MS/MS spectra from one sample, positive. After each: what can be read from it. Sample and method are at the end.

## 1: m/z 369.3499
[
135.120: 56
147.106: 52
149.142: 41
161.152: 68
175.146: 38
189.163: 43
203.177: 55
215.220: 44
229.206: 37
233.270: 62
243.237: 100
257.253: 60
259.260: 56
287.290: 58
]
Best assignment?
Best ion formula, uncertain: C27H45+. A better scan would help confirm this. Much of the strong signal is not assigned to this ion. Retention time: 1685 s.

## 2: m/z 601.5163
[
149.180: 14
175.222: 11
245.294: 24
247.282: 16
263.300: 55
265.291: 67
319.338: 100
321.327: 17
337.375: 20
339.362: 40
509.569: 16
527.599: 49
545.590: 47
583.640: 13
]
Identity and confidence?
Best ion formula, uncertain: C39H69O4+. A better scan would help confirm this. Retention time: 1666 s.

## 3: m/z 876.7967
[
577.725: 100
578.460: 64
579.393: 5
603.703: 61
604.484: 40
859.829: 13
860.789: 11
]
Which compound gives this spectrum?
Ion formula C55H106NO6+; adduct and structure open. A better scan would help confirm this. Retention time: 1688 s.

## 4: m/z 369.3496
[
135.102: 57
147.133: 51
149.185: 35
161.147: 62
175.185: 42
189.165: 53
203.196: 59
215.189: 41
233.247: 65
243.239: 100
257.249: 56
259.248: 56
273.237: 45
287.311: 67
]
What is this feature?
Best ion formula, uncertain: C27H45+. A better scan would help confirm this. Much of the strong signal is not assigned to this ion. Retention time: 1694 s.

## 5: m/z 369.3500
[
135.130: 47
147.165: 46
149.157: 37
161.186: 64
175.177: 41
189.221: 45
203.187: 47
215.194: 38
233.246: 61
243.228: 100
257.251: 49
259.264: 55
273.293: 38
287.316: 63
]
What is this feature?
Ion formula C27H45+; adduct and structure open. A better scan would help confirm this. Much of the strong signal is not assigned to this ion. Retention time: 1676 s.

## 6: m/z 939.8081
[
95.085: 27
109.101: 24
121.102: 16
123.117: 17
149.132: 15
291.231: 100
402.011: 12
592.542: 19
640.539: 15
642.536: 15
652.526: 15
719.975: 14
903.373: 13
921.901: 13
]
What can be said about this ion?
Best ion formula, uncertain: C59H107N2O6+. Another ion of the same compound would help confirm this. Confidence 0.81. Retention time: 1658 s.

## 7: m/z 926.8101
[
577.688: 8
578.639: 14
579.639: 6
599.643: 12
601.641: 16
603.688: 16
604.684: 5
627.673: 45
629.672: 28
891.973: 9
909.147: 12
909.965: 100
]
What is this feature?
Best ion formula, uncertain: C59H108NO6+. A better scan would help confirm this. Retention time: 1670 s.

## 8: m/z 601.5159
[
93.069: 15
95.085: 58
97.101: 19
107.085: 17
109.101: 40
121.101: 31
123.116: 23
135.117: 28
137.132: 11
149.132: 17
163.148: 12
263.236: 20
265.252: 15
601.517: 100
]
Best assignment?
Likely formula C39H70O5 ([M+H-H2O]+, ion C39H69O4+). Confidence 0.85. Retention time: 1675 s.

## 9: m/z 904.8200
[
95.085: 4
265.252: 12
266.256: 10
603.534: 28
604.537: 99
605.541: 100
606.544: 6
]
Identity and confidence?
Ion formula C57H108NO6+; adduct and structure open. The selected precursor is its M+2 isotope peak. Retention time: 1690 s.

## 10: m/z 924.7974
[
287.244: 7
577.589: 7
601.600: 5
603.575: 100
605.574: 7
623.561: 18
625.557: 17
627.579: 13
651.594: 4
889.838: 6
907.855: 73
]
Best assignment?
Best ion formula, uncertain: C59H106NO6+. Retention time: 1664 s.

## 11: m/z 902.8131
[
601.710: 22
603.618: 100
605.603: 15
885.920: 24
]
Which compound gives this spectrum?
Ion formula C57H108NO6+; adduct and structure open. A better scan would help confirm this. Retention time: 1696 s.

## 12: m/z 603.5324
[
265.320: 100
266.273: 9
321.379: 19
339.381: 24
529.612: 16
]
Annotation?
Best ion formula, uncertain: C39H71O4+. A better scan would help confirm this. Much of the strong signal is not assigned to this ion. Retention time: 1690 s.

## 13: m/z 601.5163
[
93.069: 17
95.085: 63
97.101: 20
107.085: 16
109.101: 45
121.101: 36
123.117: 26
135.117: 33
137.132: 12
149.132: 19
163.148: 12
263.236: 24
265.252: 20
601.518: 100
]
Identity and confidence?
Best ion formula, uncertain: C39H69O4+. Confidence 0.85. Retention time: 1666 s.

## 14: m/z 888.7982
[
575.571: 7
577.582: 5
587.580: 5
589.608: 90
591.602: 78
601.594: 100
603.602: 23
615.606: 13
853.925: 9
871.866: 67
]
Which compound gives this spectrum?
Best ion formula, uncertain: C56H106NO6+. Retention time: 1685 s.

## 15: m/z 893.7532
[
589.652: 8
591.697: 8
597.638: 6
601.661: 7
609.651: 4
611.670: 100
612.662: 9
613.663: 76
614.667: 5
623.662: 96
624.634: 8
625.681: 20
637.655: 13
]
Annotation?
Ion formula C56H102NaO6+; adduct and structure open. A better scan would help confirm this. Retention time: 1683 s.

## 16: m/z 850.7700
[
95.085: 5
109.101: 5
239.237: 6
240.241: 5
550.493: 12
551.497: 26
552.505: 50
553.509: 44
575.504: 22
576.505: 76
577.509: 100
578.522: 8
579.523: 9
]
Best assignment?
Best ion formula, uncertain: C53H102NO6+. The selected precursor is its M+2 isotope peak. Retention time: 1672 s.

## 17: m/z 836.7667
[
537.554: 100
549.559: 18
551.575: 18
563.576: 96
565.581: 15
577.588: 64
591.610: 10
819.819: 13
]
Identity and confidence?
Best ion formula, uncertain: C52H102NO6+. A better scan would help confirm this. Retention time: 1679 s.

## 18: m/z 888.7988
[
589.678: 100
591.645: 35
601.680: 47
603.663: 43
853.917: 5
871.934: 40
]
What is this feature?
Best ion formula, uncertain: C56H106NO6+. Retention time: 1677 s.

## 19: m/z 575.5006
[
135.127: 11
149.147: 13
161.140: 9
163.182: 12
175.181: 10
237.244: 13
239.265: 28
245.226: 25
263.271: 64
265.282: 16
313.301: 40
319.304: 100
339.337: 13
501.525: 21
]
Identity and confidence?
Best ion formula, uncertain: C37H67O4+. Retention time: 1666 s.

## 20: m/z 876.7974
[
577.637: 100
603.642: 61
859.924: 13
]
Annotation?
Ion formula C55H106NO6+; adduct and structure open. A better scan would help confirm this. Retention time: 1696 s.

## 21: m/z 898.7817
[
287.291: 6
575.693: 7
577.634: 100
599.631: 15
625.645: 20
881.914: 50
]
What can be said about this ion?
Best ion formula, uncertain: C57H104NO6+. A better scan would help confirm this. Retention time: 1660 s.

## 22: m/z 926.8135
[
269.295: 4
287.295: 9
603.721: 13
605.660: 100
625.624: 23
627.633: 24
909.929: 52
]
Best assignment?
Ion formula C59H108NO6+; adduct and structure open. A better scan would help confirm this. Retention time: 1687 s.

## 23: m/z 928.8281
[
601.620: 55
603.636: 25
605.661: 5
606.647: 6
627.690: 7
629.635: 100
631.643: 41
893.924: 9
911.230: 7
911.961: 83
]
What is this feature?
Ion formula C59H110NO6+; adduct and structure open. A better scan would help confirm this. Retention time: 1696 s.

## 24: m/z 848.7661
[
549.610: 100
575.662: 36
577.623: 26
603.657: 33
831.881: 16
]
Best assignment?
Ion formula C53H102NO6+; adduct and structure open. A better scan would help confirm this. Retention time: 1662 s.

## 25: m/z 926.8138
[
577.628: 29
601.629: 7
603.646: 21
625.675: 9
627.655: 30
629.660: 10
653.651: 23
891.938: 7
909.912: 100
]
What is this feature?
Best ion formula, uncertain: C59H108NO6+. Retention time: 1678 s.

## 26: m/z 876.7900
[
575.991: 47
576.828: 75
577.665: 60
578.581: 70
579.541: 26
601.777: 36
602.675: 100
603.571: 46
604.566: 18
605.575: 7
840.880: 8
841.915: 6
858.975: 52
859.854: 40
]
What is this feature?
Best ion formula, uncertain: C55H104NO6+. The selected precursor is its M+2 isotope peak. Retention time: 1664 s.

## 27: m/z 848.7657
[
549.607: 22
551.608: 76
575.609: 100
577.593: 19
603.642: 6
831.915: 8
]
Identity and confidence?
Ion formula C53H102NO6+; adduct and structure open. A better scan would help confirm this. Retention time: 1672 s.

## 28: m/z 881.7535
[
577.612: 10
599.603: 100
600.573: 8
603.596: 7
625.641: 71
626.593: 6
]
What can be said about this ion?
Ion formula C55H102NaO6+; adduct and structure open. A better scan would help confirm this. Retention time: 1690 s.

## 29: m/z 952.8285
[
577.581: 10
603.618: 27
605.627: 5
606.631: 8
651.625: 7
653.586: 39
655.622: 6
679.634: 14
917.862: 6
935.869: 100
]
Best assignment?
Best ion formula, uncertain: C61H110NO6+. Much of the strong signal is not assigned to this ion. Retention time: 1681 s.

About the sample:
Species: Homo sapiens
MS platform: LTQ Velos ETD
Study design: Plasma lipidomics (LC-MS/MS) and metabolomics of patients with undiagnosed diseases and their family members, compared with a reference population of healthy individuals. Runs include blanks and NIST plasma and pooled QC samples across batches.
Sample: method: LC-MS/MS lipidomics, positive mode; material: blood plasma
Title: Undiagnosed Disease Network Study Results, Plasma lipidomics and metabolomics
